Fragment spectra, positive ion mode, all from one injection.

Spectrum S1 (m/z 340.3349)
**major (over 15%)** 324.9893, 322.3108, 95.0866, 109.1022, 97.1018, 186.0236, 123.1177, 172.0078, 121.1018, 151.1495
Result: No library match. No formula scored well. By mass alone: 151.1495 C11H19+, 123.1177 C9H15+, 121.1018 C9H13+, 109.1022 C8H13+, 97.1018 C7H13+, 95.0866 C7H11+. RT = 1974 s

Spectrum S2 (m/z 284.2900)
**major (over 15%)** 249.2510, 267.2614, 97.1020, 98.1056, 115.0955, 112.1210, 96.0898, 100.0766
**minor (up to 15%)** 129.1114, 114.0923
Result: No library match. No formula scored well. RT = 1981 s

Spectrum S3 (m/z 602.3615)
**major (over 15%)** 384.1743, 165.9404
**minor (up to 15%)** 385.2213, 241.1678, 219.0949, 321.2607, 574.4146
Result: Composition C34H49N3NaO5+; not identified further. A better scan would help confirm this. RT = 2074 s

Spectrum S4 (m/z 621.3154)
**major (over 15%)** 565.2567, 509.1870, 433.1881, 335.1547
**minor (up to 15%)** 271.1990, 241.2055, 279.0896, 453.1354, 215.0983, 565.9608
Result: Composition C33H51O7P2+; not identified further. A better scan would help confirm this. RT = 1941 s

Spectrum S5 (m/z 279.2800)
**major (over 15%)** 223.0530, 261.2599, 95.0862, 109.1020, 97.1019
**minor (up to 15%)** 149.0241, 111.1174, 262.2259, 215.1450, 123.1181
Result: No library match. No formula scored well. By mass alone: 123.1181 C9H15+, 111.1174 C8H15+, 109.1020 C8H13+, 97.1019 C7H13+, 95.0862 C7H11+. RT = 2085 s

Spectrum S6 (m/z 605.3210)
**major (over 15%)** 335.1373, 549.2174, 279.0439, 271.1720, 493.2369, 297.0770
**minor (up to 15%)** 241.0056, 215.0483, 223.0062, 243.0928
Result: Composition C33H51O6P2+; not identified further. A better scan would help confirm this. RT = 2352 s

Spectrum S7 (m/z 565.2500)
**major (over 15%)** 509.1891 [C25H35O7P2+ (C4H8 lost)], 565.2513 [C29H43O7P2+ (precursor)], 279.1164 [C15H20O3P+], 271.2076 [C19H27O+], 335.1793 [C19H28O3P+], 453.1266 [C21H27O7P2+ (C8H16 lost)], 223.0535 [C11H12O3P+], 215.1448 [C15H19O+]
**minor (up to 15%)** 377.0935 [C15H23O7P2+ (C14H20 lost)], 159.0819 [C11H11O+]
Result: Tentative composition C29H43O7P2+. Estimated probability 0.58. RT = 2113 s

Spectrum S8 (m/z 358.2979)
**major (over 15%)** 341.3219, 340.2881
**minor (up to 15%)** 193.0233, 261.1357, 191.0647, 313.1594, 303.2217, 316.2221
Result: Tentative composition C20H40NO4+. Some main peaks are unassigned, so the spectrum may be mixed. RT = 1961 s

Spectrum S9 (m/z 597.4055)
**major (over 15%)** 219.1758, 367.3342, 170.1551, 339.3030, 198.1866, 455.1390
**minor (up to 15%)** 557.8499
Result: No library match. Ranked ion formulas (unconfirmed): C34H53N4O5+ (72% of fragment height). By mass alone: 170.1551 C10H20NO+. RT = 2015 s

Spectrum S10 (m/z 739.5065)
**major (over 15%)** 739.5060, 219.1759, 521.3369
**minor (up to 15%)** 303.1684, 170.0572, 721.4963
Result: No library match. Ranked ion formulas (unconfirmed): C42H67N4O7+ (96% of fragment height). By mass alone: 170.0572 C6H8N3O3+. RT = 2061 s

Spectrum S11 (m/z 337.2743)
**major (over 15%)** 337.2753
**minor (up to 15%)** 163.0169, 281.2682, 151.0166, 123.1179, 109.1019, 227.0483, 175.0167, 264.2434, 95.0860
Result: Tentative composition C21H37O3+. RT = 2327 s

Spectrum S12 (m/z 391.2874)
**major (over 15%)** 149.0244 [C8H5O3+], 109.1022 [C8H13+], 95.0870 [C7H11+]
**minor (up to 15%)** 148.9916, 373.3461, 123.1175 [C9H15+], 149.1352, 345.2198, 137.1318, 217.2106
Result: Likely formula C24H38O4 ([M+H]+, ion C24H39O4+). Estimated probability 0.86. RT = 2311 s.
Possible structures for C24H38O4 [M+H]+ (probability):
- Diisooctyl phthalate, CC(C)CCCCCOC(=O)c1ccccc1C(=O)OCCCCCC(C)C: 0.05
- Dioctyl Phthalate, CCCCCCCCOC(=O)c1ccccc1C(=O)OCCCCCCCC: 0.05
- Di-n-2-propylpentylphthalate, CCCC(CCC)COC(=O)c1ccccc1C(=O)OCC(CCC)CCC: 0.04
- other: 0.86

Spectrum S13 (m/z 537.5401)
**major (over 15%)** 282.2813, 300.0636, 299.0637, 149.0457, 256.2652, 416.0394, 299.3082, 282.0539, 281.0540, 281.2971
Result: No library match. No formula scored well. By mass alone: 149.0457 C5H9O5+. RT = 1918 s

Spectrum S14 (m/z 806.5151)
**major (over 15%)** 588.3724, 370.1746 [C29H22+•], 589.4288
**minor (up to 15%)** 371.2067, 241.2172
Result: Likely formula C48H69N3O6 ([M+Na]+, ion C48H69N3NaO6+). Likely class: Benzene and substituted derivatives. A better scan would help confirm this. Estimated probability 0.75. RT = 2041 s.
Possible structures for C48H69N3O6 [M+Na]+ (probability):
- Irganox 3114, CC(C)(C)c1cc(Cn2c(=O)n(Cc3cc(C(C)(C)C)c(O)c(C(C)(C)C)c3)c(=O)n(Cc3cc(C(C)(C)C)c(O)c(C(C)(C)C)c3)c2=O)cc(C(C)(C)C)c1O: 0.30
- other: 0.70

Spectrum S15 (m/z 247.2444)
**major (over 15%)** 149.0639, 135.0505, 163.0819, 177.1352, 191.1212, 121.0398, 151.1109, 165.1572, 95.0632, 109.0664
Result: Composition C18H31+; not identified further. A better scan would help confirm this. Some main peaks are unassigned, so the spectrum may be mixed. RT = 2046 s

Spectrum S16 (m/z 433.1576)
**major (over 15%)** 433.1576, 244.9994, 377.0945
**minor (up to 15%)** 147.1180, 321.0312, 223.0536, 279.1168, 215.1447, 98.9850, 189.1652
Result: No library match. Ranked ion formulas (unconfirmed): C19H31O7P2+ (96% of fragment height). Losses from the precursor: C4H8 to 377.0945. By mass alone: 147.1180 C11H15+. RT = 1966 s

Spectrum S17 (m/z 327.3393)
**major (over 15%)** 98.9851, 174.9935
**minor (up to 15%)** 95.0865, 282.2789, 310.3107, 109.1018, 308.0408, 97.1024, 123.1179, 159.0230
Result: Composition C20H43N2O+; not identified further. A better scan would help confirm this. RT = 2001 s

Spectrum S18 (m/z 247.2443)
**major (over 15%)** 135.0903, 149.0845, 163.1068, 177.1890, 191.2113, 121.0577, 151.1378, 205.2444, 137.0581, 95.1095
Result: Composition C18H31+; not identified further. A better scan would help confirm this. Some main peaks are unassigned, so the spectrum may be mixed. RT = 2179 s

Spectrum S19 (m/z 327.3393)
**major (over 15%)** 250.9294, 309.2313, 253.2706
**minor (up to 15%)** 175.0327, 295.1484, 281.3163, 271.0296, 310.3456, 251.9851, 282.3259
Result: Composition C20H43N2O+; not identified further. A better scan would help confirm this. Some main peaks are unassigned, so the spectrum may be mixed. RT = 2002 s

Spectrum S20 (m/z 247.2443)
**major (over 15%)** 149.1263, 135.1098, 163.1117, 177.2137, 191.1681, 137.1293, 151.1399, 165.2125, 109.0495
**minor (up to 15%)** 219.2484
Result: Composition C18H31+; not identified further. A better scan would help confirm this. Some main peaks are unassigned, so the spectrum may be mixed. RT = 2117 s

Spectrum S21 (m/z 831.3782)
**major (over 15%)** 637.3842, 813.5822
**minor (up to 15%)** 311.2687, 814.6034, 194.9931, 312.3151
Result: Tentative composition C32H56N8NaO16+. Estimated probability 0.66. RT = 2303 s

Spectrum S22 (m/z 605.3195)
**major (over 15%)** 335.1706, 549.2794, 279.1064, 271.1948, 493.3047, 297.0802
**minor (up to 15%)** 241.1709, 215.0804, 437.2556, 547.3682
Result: Composition C33H51O6P2+; not identified further. A better scan would help confirm this. RT = 2024 s

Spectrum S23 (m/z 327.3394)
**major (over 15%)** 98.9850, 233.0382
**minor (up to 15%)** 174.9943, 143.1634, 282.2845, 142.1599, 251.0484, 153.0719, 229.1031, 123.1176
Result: Tentative composition C20H43N2O+. A better scan would help confirm this. RT = 1936 s

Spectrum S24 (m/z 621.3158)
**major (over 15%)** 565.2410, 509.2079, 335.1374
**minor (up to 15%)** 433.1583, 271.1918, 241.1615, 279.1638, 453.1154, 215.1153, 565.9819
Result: Composition C33H51O7P2+; not identified further. A better scan would help confirm this. Some main peaks are unassigned, so the spectrum may be mixed. RT = 2268 s

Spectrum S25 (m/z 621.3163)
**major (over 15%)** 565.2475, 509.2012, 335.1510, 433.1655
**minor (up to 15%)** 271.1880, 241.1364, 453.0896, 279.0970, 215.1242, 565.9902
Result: Composition C33H51O7P2+; not identified further. A better scan would help confirm this. RT = 2137 s

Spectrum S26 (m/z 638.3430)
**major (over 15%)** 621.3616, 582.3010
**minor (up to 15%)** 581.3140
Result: Tentative composition C33H54NO7P2+. Another ion of the same compound would help confirm this. Some main peaks are unassigned, so the spectrum may be mixed. RT = 2220 s

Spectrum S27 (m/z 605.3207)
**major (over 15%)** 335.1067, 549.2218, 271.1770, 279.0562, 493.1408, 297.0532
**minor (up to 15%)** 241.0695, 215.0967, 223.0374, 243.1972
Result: Composition C33H51O6P2+; not identified further. A better scan would help confirm this. RT = 2091 s

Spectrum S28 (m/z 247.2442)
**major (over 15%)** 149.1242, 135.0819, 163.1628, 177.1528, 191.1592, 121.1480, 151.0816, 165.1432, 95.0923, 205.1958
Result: Composition C18H31+; not identified further. A better scan would help confirm this. Some main peaks are unassigned, so the spectrum may be mixed. RT = 1980 s

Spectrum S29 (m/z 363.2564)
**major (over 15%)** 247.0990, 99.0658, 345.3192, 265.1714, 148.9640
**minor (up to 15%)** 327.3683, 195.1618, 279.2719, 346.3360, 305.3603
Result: Composition C22H35O4+; not identified further. A better scan would help confirm this. Some main peaks are unassigned, so the spectrum may be mixed. RT = 2154 s

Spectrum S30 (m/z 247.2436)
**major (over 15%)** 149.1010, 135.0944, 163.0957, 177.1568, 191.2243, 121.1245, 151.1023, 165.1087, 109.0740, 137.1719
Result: Composition C18H31+; not identified further. A better scan would help confirm this. Some main peaks are unassigned, so the spectrum may be mixed. RT = 1913 s

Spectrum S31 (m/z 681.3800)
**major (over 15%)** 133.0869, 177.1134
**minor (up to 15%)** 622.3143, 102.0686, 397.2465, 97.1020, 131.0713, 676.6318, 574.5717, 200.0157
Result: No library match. No formula scored well. By mass alone: 133.0869 C6H13O3+, 131.0713 C6H11O3+, 97.1020 C7H13+. Possible markers: 133.0869 (polyethylene glycol unit). RT = 2366 s

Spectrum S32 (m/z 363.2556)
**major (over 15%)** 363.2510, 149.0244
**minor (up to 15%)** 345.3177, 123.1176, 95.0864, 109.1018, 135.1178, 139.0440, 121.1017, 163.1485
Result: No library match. No formula scored well. By mass alone: 135.1178 C10H15+, 123.1176 C9H15+, 121.1017 C9H13+, 109.1018 C8H13+, 95.0864 C7H11+. RT = 1954 s

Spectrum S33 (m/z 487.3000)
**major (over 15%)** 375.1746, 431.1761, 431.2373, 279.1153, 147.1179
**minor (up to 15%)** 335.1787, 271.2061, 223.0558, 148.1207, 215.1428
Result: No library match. No formula scored well. Losses from the precursor: C4H8 to 431.2373. By mass alone: 147.1179 C11H15+. RT = 1892 s

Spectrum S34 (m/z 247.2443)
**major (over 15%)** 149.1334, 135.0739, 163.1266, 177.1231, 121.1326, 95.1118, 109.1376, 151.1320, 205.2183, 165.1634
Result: Composition C18H31+; not identified further. A better scan would help confirm this. Some main peaks are unassigned, so the spectrum may be mixed. RT = 2116 s

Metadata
Organism or sample type: Mus musculus
Instrument: LTQ Orbitrap Velos
Preparation in this study: Lipid extraction from about 2x10^5 dendritic cells; LC-MS in positive ion mode on an LTQ Orbitrap Velos.
Treatment: West Nile virus wild type (WNV-NY)
Time: 8 h
Material: dendritic cells
Method: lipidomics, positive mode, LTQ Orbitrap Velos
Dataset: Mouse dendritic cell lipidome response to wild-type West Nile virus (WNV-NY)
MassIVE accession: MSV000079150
